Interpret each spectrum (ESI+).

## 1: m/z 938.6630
dominant, over 70% at m/z 89.0599 [C4H9O2+].
major, 30 to 70% at m/z 85.1014 [C6H13+],133.0861 [C6H13O3+].
minor, 10 to 30% at m/z 87.0443 [C4H7O2+],177.1124 [C8H17O4+].
trace, up to 10% at m/z 103.0755,117.0912 [C6H13O2+],131.0705 [C6H11O3+].
ID: Tentatively CCCCCCCCCCCOCCOCCOCCOCCOCCOCCOCCOCCOCCOCCOCCOCCOCCOCCOCCOCCOCCO or a related isomer (C45H92O18, [M+NH4]+). Class: Organooxygen compounds. Confidence 0.53. tR 365 s.
Chance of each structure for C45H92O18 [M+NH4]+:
0.53 CCCCCCCCCCCOCCOCCOCCOCCOCCOCCOCCOCCOCCOCCOCCOCCOCCOCCOCCOCCOCCO
0.47 none of these

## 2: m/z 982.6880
dominant, over 70% at m/z 89.0599 [C4H9O2+].
major, 30 to 70% at m/z 85.1014 [C6H13+],133.0861 [C6H13O3+].
minor, 10 to 30% at m/z 87.0443 [C4H7O2+],177.1124 [C8H17O4+].
trace, up to 10% at m/z 103.0756,117.0912 [C6H13O2+],131.0706 [C6H11O3+],175.0967,982.6901 [C47H100NO19+ precursor].
ID: Likely formula C47H96O19 ([M+NH4]+, ion C47H100NO19+). Confidence 0.89. tR 365 s.
Chance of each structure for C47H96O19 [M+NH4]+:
0.44 CCCCCCCCCCCOCCOCCOCCOCCOCCOCCOCCOCCOCCOCCOCCOCCOCCOCCOCCOCCOCCOCCO
0.56 none of these

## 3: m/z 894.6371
dominant, over 70% at m/z 89.0599 [C4H9O2+].
major, 30 to 70% at m/z 85.1014 [C6H13+],133.0862 [C6H13O3+].
minor, 10 to 30% at m/z 87.0443 [C4H7O2+],177.1125 [C8H17O4+].
trace, up to 10% at m/z 103.0755,117.0912 [C6H13O2+],131.0705 [C6H11O3+],175.0968,894.6365 [C43H92NO17+ precursor].
ID: Tentatively CCCCCCCCCCCOCCOCCOCCOCCOCCOCCOCCOCCOCCOCCOCCOCCOCCOCCOCCOCCO or a related isomer (C43H88O17, [M+NH4]+). Class: Organooxygen compounds. Confidence 0.70. tR 365 s.
Chance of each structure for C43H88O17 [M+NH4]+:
0.70 CCCCCCCCCCCOCCOCCOCCOCCOCCOCCOCCOCCOCCOCCOCCOCCOCCOCCOCCOCCO
0.30 none of these

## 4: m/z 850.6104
dominant, over 70% at m/z 89.0599 [C4H9O2+].
major, 30 to 70% at m/z 85.1014 [C6H13+],133.0861 [C6H13O3+].
minor, 10 to 30% at m/z 87.0443 [C4H7O2+],177.1124 [C8H17O4+].
trace, up to 10% at m/z 99.1169,103.0755,117.0912 [C6H13O2+],131.0704 [C6H11O3+],175.0967,850.6101 [C41H88NO16+ precursor].
ID: Tentatively CCCCCCCCCCCOCCOCCOCCOCCOCCOCCOCCOCCOCCOCCOCCOCCOCCOCCOCCO or a related isomer (C41H84O16, [M+NH4]+). Class: Organooxygen compounds. Confidence 0.52. tR 366 s.
Chance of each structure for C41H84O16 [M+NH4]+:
0.40 CCCCCCCCCCCOCCOCCOCCOCCOCCOCCOCCOCCOCCOCCOCCOCCOCCOCCOCCO
0.60 none of these

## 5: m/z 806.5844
dominant, over 70% at m/z 89.0599 [C4H9O2+].
major, 30 to 70% at m/z 85.1014 [C6H13+],133.0861 [C6H13O3+].
minor, 10 to 30% at m/z 87.0443 [C4H7O2+],177.1124 [C8H17O4+].
trace, up to 10% at m/z 99.1170,103.0755,117.0911 [C6H13O2+],131.0704 [C6H11O3+],141.1641,221.1390,591.3603 [C26H55O14+],806.5840 [C39H84NO15+ precursor].
ID: Likely formula C39H80O15 ([M+NH4]+, ion C39H84NO15+). Class: Organooxygen compounds. Confidence 0.71. tR 367 s.
Chance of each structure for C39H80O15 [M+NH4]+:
0.30 CCCCCCCCCCCOCCOCCOCCOCCOCCOCCOCCOCCOCCOCCOCCOCCOCCOCCO
0.70 none of these

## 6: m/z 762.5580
dominant, over 70% at m/z 89.0599 [C4H9O2+].
major, 30 to 70% at m/z 85.1014 [C6H13+],133.0861 [C6H13O3+].
minor, 10 to 30% at m/z 87.0443 [C4H7O2+],177.1125 [C8H17O4+].
trace, up to 10% at m/z 99.1170,103.0755,117.0912 [C6H13O2+],131.0707,175.0969,547.3328 [C24H51O13+],762.5607 [C37H80NO14+ precursor].
ID: Tentative composition C37H80NO14+. Class: Organooxygen compounds. Confidence 0.60. tR 368 s.
Chance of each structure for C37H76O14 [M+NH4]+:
0.12 CCCCCCCCCCOCC(C)OCCOCCOCCOCCOCCOCCOCCOCCOCCOCCOCCOCCO (in silico)
0.03 CCCCCCCCCCCOCCOCCOCCOCCOCCOCCOCCOCCOCCOCCOCCOCCOCCO
0.85 none of these

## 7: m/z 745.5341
dominant, over 70% at m/z 89.0599 [C4H9O2+].
major, 30 to 70% at m/z 133.0861 [C6H13O3+].
minor, 10 to 30% at m/z 85.1014 [C6H13+],87.0443 [C4H7O2+].
trace, up to 10% at m/z 97.1013,117.0910 [C6H13O2+],125.0964 [C8H13O+],131.0703 [C6H11O3+],177.1125 [C8H17O4+],227.1281,227.2009 [C14H27O2+],228.2041.
ID: Tentative composition C37H77O14+. This ion alone may not settle the call. Confidence 0.60. tR 369 s.

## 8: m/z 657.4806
dominant, over 70% at m/z 89.0599 [C4H9O2+].
major, 30 to 70% at m/z 133.0861 [C6H13O3+].
minor, 10 to 30% at m/z 85.1014 [C6H13+],87.0442 [C4H7O2+],177.1124 [C8H17O4+].
trace, up to 10% at m/z 117.0912 [C6H13O2+],121.0648 [C8H9O+],131.0702.
ID: Tentatively CCCCCCCCCCCOCCOCCOCCOCCOCCOCCOCCOCCOCCOCCOCCO or a related isomer (C33H68O12, [M+H]+). Class: Organooxygen compounds. Confidence 0.51. tR 370 s.
Chance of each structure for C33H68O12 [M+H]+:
0.51 CCCCCCCCCCCOCCOCCOCCOCCOCCOCCOCCOCCOCCOCCOCCO
0.49 none of these

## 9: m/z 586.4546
dominant, over 70% at m/z 89.0599 [C4H9O2+].
major, 30 to 70% at m/z 85.1014 [C6H13+],133.0861 [C6H13O3+].
minor, 10 to 30% at m/z 177.1123 [C8H17O4+],371.2280 [C16H35O9+].
trace, up to 10% at m/z 87.0442 [C4H7O2+],99.1170 [C7H15+],103.0754 [C5H11O2+],131.0704,141.1638 [C10H21+],586.4534 [C29H64NO10+ precursor].
ID: Tentatively CCCCCCCCCCCOCCOCCOCCOCCOCCOCCOCCOCCOCCO or a related isomer (C29H60O10, [M+NH4]+). Class: Organooxygen compounds. Confidence 0.69. tR 371 s.
Chance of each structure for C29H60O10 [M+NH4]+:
0.69 CCCCCCCCCCCOCCOCCOCCOCCOCCOCCOCCOCCOCCO
0.31 none of these

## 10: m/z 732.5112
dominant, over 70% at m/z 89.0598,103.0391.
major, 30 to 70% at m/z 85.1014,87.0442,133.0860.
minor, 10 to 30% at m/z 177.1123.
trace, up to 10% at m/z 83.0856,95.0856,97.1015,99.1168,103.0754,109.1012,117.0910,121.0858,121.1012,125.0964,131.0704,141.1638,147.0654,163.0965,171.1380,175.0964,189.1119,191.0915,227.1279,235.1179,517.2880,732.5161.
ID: Low-mass fragments fit 131.0704 C6H11O3+, 125.0964 C8H13O+, 103.0391 C4H7O3+, 99.1168 C7H15+, 97.1015 C7H13+, 89.0598 C4H9O2+, 87.0442 C4H7O2+, 85.1014 C6H13+, 83.0856 C6H11+. Often a marker: 89.0598 (polyethylene glycol unit); isomers are possible. Candidate ion formulas, none certain: C35H74NO14+ (score 0.21, explains 100%). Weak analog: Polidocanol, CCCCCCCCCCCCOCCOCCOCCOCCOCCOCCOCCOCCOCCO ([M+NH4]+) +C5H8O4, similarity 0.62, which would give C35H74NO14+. tR 372 s.

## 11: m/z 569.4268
dominant, over 70% at m/z 89.0599 [C4H9O2+].
major, 30 to 70% at m/z 85.1014 [C6H13+],133.0860 [C6H13O3+].
minor, 10 to 30% at m/z 87.0442 [C4H7O2+],177.1124 [C8H17O4+].
trace, up to 10% at m/z 99.1169,117.0912.
ID: Tentatively CCCCCCCCCCCOCCOCCOCCOCCOCCOCCOCCOCCOCCO or a related isomer (C29H60O10, [M+H]+). Class: Organooxygen compounds. Confidence 0.51. tR 372 s.
Chance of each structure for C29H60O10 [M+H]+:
0.51 CCCCCCCCCCCOCCOCCOCCOCCOCCOCCOCCOCCOCCO
0.49 none of these

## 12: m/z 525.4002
dominant, over 70% at m/z 89.0599 [C4H9O2+].
major, 30 to 70% at m/z 85.1014 [C6H13+],133.0860 [C6H13O3+].
minor, 10 to 30% at m/z 177.1124 [C8H17O4+].
trace, up to 10% at m/z 83.0858,87.0442 [C4H7O2+],99.1168,327.2017 [C14H31O8+].
ID: Tentatively CCCCCCCCCCCOCCOCCOCCOCCOCCOCCOCCOCCO or a related isomer (C27H56O9, [M+H]+). Class: Organooxygen compounds. Confidence 0.55. tR 372 s.
Chance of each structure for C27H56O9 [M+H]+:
0.55 CCCCCCCCCCCOCCOCCOCCOCCOCCOCCOCCOCCO
0.45 none of these

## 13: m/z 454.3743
dominant, over 70% at m/z 85.1014 [C6H13+],89.0599 [C4H9O2+],133.0860 [C6H13O3+].
major, 30 to 70% at m/z 239.1492 [C10H23O6+].
minor, 10 to 30% at m/z 177.1124 [C8H17O4+],297.1908 [C13H29O7+],437.3480 [C23H49O7+].
trace, up to 10% at m/z 83.0858,97.1013,99.1169 [C7H15+],103.0755 [C5H11O2+],141.1638 [C10H21+],151.0963,195.1225,221.1387.
ID: Likely formula C23H48O7 ([M+NH4]+, ion C23H52NO7+). Class: Organooxygen compounds. Confidence 0.98. tR 374 s.
Chance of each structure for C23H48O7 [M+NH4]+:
0.10 CCCCCCCCCCCOCCOCCOCCOCCOCCOCCO
0.10 CCCCCCCCCCOCC(C)OCCOCCOCCOCCOCCO (in silico)
0.80 none of these

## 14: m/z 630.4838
dominant, over 70% at m/z 89.0599 [C4H9O2+].
major, 30 to 70% at m/z 133.0860 [C6H13O3+].
minor, 10 to 30% at m/z 85.1014 [C6H13+],87.0441 [C4H7O2+],177.1121 [C8H17O4+].
trace, up to 10% at m/z 91.0544 [C7H7+],97.1014 [C7H13+],99.1171,109.1015,117.0913 [C6H13O2+],131.0705,195.0800 [C14H11O+],221.1386,227.2003 [C14H27O2+],228.2041,243.2317,415.2532 [C18H39O10+],613.4503 [C31H65O11+].
ID: Tentative composition C31H68NO11+. Class: Organooxygen compounds. Confidence 0.78. tR 374 s.
Chance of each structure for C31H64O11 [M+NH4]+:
0.30 CCCCCCCCCCCOCCOCCOCCOCCOCCOCCOCCOCCOCCOCCO
0.04 CCCCCCCCCCOCC(C)OCCOCCOCCOCCOCCOCCOCCOCCOCCO (in silico)
0.66 none of these

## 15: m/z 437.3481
dominant, over 70% at m/z 89.0599 [C4H9O2+].
major, 30 to 70% at m/z 85.1014 [C6H13+],133.0861 [C6H13O3+].
trace, up to 10% at m/z 87.0441,97.1013 [C7H13+],99.1171,177.1124 [C8H17O4+],239.1492 [C10H23O6+],437.3425.
ID: Tentatively CCCCCCCCCCCOCCOCCOCCOCCOCCOCCO or a related isomer (C23H48O7, [M+H]+). Class: Organooxygen compounds. Confidence 0.52. tR 375 s.

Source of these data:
Study organism: Homo sapiens
MS platform: Q Exactive
Extract: ethanol
Material: surface swab
Setting: house
Title: Homechem LCMS data
MassIVE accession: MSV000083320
